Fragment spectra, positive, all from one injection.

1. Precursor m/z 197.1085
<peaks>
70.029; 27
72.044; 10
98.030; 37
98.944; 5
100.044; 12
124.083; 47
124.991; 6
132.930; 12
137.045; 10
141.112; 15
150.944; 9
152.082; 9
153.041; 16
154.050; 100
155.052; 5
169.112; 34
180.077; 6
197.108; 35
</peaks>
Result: Losses from the precursor: CO to 169.112. No confident formula. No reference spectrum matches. Observed at 0.0 min.

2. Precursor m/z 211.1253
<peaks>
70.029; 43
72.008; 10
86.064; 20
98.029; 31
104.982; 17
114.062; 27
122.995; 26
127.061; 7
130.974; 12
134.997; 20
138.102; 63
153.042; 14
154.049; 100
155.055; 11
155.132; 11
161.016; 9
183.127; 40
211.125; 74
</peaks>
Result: No confident formula. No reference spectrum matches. Observed at 0.1 min.

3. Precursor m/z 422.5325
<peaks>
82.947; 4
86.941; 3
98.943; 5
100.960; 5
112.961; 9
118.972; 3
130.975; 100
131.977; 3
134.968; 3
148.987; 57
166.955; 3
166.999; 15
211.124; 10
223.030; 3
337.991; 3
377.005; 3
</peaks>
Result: Reads as inorganic or metal-containing ion. Observed at 0.2 min.

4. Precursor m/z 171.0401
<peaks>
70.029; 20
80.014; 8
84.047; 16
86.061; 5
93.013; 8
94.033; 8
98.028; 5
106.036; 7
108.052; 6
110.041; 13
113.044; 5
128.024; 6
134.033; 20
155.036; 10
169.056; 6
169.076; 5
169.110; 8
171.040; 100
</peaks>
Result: Tentative composition C6H7N2O4+. Observed at 0.3 min.

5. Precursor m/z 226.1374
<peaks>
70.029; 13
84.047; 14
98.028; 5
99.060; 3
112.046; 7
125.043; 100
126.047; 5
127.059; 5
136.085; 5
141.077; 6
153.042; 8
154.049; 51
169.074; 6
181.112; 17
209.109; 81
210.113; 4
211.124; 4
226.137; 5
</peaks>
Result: Losses from the precursor: NH3 to 209.109. No confident formula. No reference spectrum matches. Observed at 0.3 min.

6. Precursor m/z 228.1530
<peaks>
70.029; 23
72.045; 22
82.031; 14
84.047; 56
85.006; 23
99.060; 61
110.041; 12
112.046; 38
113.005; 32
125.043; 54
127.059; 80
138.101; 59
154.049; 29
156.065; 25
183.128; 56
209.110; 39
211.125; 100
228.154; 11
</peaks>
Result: Losses from the precursor: NH3 to 211.125. No confident formula. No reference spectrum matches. Observed at 0.4 min.

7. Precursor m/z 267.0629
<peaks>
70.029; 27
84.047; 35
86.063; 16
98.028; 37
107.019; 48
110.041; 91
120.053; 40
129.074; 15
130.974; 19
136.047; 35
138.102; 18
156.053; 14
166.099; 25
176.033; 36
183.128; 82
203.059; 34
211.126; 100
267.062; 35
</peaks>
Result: Low-mass fragments fit 70.029 C3H4NO+. No confident formula. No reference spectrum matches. Observed at 0.6 min.

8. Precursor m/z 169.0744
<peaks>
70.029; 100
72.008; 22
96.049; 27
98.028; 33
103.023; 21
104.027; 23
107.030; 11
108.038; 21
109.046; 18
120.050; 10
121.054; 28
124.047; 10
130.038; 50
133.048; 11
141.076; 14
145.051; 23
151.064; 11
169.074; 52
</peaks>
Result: Losses from the precursor: H2O to 151.064. Low-mass fragments fit 72.008 C2H2NO2+. No confident formula. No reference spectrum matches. Observed at 0.6 min.

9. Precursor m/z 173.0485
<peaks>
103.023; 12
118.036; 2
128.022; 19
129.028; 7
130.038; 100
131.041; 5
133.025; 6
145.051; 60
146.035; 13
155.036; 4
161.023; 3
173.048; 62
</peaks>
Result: No confident formula. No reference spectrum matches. Observed at 0.7 min.

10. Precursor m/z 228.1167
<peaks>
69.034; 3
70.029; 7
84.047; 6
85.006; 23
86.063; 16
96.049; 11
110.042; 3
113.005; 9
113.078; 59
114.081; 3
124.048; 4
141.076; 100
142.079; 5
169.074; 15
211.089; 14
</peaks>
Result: Losses from the precursor: NH3 to 211.089. Low-mass fragments fit 70.029 C3H4NO+. No confident formula. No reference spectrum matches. Observed at 0.7 min.

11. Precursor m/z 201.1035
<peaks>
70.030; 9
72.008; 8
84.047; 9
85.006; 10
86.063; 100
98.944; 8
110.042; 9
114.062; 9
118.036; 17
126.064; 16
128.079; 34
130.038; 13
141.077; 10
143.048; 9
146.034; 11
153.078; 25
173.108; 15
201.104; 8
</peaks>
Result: Losses from the precursor: CO to 173.108. Low-mass fragments fit 173.108 C11H13N2+. No confident formula. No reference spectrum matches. Observed at 0.7 min.

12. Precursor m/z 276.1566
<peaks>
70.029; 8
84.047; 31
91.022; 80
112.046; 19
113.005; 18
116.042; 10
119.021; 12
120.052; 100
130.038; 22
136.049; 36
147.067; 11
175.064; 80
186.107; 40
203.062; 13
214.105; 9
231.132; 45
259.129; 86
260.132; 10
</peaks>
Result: Losses from the precursor: NH3 to 259.129. Low-mass fragments fit 147.067 C7H7N4+, 70.029 C3H4NO+. No confident formula. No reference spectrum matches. Observed at 0.7 min.

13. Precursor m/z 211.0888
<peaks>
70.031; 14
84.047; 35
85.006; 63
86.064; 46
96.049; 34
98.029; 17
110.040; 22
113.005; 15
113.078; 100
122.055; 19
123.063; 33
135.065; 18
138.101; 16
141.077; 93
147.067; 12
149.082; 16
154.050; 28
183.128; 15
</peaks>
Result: Low-mass fragments fit 149.082 C7H9N4+. No confident formula. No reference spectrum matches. Observed at 0.8 min.

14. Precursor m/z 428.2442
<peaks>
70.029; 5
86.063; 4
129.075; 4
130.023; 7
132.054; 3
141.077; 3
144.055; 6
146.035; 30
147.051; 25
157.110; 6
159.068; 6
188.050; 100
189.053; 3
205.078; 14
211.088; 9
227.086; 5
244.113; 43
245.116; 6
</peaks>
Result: Low-mass fragments fit 144.055 C8H6N3+, 70.029 C3H4NO+. No confident formula. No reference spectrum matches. Observed at 0.9 min.

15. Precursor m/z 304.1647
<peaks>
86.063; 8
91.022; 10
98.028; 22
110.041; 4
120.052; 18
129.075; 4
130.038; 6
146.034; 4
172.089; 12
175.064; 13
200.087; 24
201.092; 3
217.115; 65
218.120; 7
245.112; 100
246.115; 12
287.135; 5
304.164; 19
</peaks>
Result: Reads as magnesium adduct ion (MgC14H29O3Cl+). Observed at 0.9 min.

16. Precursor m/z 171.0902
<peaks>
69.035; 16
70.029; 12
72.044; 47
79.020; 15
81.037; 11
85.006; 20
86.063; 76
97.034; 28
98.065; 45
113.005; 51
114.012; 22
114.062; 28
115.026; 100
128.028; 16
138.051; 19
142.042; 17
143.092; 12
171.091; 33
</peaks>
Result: No confident formula. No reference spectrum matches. Observed at 1.0 min.

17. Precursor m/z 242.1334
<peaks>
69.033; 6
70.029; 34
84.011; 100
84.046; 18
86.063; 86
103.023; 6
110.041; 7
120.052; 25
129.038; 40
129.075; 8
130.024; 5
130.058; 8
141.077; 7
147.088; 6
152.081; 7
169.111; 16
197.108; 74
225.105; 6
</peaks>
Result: Low-mass fragments fit 70.029 C3H4NO+, 69.033 C4H5O+. No confident formula. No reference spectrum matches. Observed at 1.0 min.

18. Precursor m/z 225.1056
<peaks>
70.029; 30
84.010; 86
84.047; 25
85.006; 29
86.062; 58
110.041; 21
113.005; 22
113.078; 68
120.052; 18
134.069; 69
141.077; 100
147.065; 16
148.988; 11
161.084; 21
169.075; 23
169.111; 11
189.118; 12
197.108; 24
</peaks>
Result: Low-mass fragments fit 141.077 C5H9N4O+. No confident formula. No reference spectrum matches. Observed at 1.1 min.

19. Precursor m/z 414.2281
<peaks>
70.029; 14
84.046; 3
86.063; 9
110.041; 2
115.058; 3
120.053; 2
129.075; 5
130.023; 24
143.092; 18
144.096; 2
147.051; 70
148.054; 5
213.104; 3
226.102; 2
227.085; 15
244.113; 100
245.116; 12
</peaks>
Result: Reads as magnesium adduct ion (MgC18H36N3O4S+). Observed at 1.2 min.

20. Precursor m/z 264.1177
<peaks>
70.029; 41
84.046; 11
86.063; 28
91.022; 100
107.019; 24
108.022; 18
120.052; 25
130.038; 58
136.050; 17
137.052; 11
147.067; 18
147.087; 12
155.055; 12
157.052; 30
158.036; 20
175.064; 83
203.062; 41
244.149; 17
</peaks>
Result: Low-mass fragments fit 70.029 C3H4NO+. No confident formula. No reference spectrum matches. Observed at 1.3 min.

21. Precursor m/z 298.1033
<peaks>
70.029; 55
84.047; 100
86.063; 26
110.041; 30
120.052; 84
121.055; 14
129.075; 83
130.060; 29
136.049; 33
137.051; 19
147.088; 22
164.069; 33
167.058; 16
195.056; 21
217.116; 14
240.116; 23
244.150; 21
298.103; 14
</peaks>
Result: Losses from the precursor: C6H10O5 to 136.049. No confident formula. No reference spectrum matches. Observed at 1.4 min.

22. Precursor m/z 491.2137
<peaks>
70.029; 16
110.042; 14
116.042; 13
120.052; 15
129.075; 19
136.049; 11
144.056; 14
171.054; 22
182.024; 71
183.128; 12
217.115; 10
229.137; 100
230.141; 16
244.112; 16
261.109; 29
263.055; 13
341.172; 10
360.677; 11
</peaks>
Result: Low-mass fragments fit 144.056 C8H6N3+, 70.029 C3H4NO+. No confident formula. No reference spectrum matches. Observed at 1.4 min.

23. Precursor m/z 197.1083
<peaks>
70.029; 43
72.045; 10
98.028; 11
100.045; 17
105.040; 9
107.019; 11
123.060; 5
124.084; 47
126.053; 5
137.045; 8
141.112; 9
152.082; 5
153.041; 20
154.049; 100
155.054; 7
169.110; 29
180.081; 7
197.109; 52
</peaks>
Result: No confident formula. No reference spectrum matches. Observed at 1.5 min.

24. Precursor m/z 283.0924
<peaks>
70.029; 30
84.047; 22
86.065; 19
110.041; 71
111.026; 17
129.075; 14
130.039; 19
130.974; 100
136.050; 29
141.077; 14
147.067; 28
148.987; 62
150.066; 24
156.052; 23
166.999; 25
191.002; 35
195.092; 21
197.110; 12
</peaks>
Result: Low-mass fragments fit 150.066 C7H8N3O+, 147.067 C7H7N4+, 141.077 C5H9N4O+, 136.050 C6H6N3O+, 70.029 C3H4NO+. No confident formula. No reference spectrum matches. Observed at 1.5 min.

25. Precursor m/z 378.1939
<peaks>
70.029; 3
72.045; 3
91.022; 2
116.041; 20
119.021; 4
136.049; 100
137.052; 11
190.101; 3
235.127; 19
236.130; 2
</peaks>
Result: Reads as magnesium adduct ion (MgC11H31N4O7Na+). Observed at 1.6 min.

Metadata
Source: Roseomonas sp.
Acquired on: impact HD
Material: culture extract of skin isolate
Extract: SPE HLB, 100% MeOH elution
Medium: TSB
Setting: human skin isolate
Dataset: Human Skin Microbiome Isolates
MassIVE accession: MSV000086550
